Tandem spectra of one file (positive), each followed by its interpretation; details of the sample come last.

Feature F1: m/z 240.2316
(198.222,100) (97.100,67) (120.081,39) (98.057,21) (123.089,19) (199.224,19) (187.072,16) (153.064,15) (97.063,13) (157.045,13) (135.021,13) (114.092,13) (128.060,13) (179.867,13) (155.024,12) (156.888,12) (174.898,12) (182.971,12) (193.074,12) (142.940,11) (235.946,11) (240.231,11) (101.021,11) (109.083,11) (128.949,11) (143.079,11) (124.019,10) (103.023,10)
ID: Best ion formula, uncertain: C15H30NO+. RT 9.9 min.

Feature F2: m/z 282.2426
(121.100,100) [C9H13+ loss of C8H19NO2] (107.084,75) [C8H11+ loss of C9H21NO2] (95.084,63) [C7H11+ loss of C10H21NO2] (109.100,53) [C8H13+ loss of C9H19NO2] (222.222,44) [C15H28N+ loss of C2H4O2] (131.001,35) (142.984,24) (129.099,21) (219.178,20) (122.105,19) (197.084,18) (223.221,18) (264.231,18) [C17H30NO+ loss of H2O] (149.130,17) [C11H17+ loss of C6H15NO2] (150.991,17) (105.069,16) [C8H9+ loss of C9H23NO2] (189.161,15) [C14H21+ loss of C3H11NO2] (270.047,14) (150.970,14) (241.112,13) (99.026,13) (171.002,13) (113.063,12) (122.119,12) (135.114,12) [C10H15+ loss of C7H17NO2] (241.234,12) (279.099,12) (109.077,12)
ID: Best ion formula, uncertain: C17H32NO2+. Estimated probability 0.83. RT 10.2 min.

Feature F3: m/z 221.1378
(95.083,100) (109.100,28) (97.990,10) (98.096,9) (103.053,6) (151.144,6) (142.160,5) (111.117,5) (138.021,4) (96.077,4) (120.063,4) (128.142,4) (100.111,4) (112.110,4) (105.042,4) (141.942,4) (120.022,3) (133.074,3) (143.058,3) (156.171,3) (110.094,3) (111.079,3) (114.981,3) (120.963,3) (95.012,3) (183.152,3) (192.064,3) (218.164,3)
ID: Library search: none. Ranked ion formulas (unconfirmed): C11H17N4O+ (score 0.19, explains 57%); C10H21O5+ (score 0.16, explains 37%). By mass alone: 142.160 C9H20N+, 98.096 C6H12N+. RT 10.5 min.

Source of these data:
Sample origin: Photorhabdus or Xenorhabdus
Mass spectrometer: impact
Preparation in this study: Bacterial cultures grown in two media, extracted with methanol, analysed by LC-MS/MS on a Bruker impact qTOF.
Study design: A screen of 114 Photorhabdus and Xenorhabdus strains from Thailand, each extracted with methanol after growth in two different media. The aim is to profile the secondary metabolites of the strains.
Method: Bruker impact qTOF LC-MS/MS
Extract: methanol
Material: bacterial culture extract
Dataset: PhotoXeno Thai screen
